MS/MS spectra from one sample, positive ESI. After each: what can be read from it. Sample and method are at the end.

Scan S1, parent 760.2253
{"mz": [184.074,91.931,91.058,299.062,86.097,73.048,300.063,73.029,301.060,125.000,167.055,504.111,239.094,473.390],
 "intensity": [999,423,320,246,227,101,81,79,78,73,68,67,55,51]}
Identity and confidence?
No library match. No confident formula. Low-mass fragments fit 86.097 C5H12N+, 73.029 C3H5O2+. Eluted at 8.6 min.

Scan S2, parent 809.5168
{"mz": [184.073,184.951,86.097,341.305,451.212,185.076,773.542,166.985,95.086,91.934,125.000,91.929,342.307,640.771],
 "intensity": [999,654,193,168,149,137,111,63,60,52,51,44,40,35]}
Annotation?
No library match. No confident formula. Mass differences fit HCl to 773.542. Low-mass fragments fit 86.097 C5H12N+. Eluted at 6.7 min.

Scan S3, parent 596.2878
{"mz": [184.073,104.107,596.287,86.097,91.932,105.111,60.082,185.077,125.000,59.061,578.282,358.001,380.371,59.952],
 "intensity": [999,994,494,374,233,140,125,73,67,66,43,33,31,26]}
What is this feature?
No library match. No confident formula. Low-mass fragments fit 104.107 C5H14NO+, 86.097 C5H12N+, 60.082 C3H10N+, 59.061 C2H7N2+. Eluted at 3.7 min.

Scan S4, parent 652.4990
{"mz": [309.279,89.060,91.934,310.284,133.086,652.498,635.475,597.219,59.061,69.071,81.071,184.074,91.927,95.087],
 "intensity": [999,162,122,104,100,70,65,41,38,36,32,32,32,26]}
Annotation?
Tentatively CCCCCCCCC=CCCCCCCCC(=O)OCCOCCOCCOCCOCCOCCOCCOCCO or a related isomer (C34H66O10, [M+NH4]+). Class: Fatty Acyls. Eluted at 5.2 min.
Peak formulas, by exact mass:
652.498 C34H70NO10+ precursor
635.475 C34H67O10+ (loss of NH3)
309.279 C20H37O2+
Chance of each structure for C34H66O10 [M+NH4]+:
CCCCCCCCC=CCCCCCCCC(=O)OCCOCCOCCOCCOCCOCCOCCOCCO, p=0.56
none of these, p=0.44

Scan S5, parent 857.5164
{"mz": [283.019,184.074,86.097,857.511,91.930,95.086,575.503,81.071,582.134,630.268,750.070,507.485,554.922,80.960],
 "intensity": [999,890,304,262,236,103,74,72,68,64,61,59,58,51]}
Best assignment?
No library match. No confident formula. Low-mass fragments fit 95.086 C7H11+, 86.097 C5H12N+, 81.071 C6H9+. Eluted at 10.4 min.

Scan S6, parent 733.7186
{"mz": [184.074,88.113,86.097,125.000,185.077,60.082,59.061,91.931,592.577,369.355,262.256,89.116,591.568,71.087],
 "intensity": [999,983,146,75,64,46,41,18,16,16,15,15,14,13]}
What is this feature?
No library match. No confident formula. Low-mass fragments fit 88.113 C5H14N+, 86.097 C5H12N+. Eluted at 14.1 min.

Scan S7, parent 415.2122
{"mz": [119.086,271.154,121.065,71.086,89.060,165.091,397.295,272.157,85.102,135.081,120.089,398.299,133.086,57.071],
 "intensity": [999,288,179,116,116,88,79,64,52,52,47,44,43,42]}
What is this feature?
Best ion formula, uncertain: C24H31O6+. Eluted at 3.5 min.
Peak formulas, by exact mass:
271.154 C14H23O5+
165.091 C10H13O2+
135.081 C9H11O+
121.065 C8H9O+
119.086 C9H11+
85.102 C6H13+
71.086 C5H11+
57.071 C4H9+
Chance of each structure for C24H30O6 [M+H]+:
Austinoneol, C=C1C2(C)CC3=C(C)C4(C=CC(=O)OC4(C)C)CCC3(C)C1(C(=O)OC)C(=O)C2O, p=0.14
Dimethyldibenzylidene sorbitol, Cc1ccc(C2OC3COC(c4ccc(C)c(C)c4)OC3C(C(O)CO)O2)cc1C, p=0.04
none of these, p=0.82

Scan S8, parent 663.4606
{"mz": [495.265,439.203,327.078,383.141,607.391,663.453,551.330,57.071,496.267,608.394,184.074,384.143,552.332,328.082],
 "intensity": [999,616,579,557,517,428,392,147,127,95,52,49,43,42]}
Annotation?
[M+H]+ of C42H63O4P; probably Tris(2,4-di-tert-butylphenyl)phosphate, CC(C)(C)c1ccc(OP(=O)(Oc2ccc(C(C)(C)C)cc2C(C)(C)C)Oc2ccc(C(C)(C)C)cc2C(C)(C)C)c(C(C)(C)C)c1 or a near isomer. Class: Organic phosphoric acids and derivatives. Eluted at 13.0 min.
Peak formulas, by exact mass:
663.453 C42H64O4P+ precursor
607.391 C38H56O4P+ (loss of C4H8)
551.330 C34H48O4P+
495.265 C30H40O4P+
439.203 C26H32O4P+
383.141 C22H24O4P+
327.078 C18H16O4P+
57.071 C4H9+
Chance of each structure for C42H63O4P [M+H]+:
Tris(2,4-di-tert-butylphenyl)phosphate, CC(C)(C)c1ccc(OP(=O)(Oc2ccc(C(C)(C)C)cc2C(C)(C)C)Oc2ccc(C(C)(C)C)cc2C(C)(C)C)c(C(C)(C)C)c1, p=0.42
none of these, p=0.58

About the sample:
Species: Homo sapiens
Mass spectrometer: Q-Exactive
Preparation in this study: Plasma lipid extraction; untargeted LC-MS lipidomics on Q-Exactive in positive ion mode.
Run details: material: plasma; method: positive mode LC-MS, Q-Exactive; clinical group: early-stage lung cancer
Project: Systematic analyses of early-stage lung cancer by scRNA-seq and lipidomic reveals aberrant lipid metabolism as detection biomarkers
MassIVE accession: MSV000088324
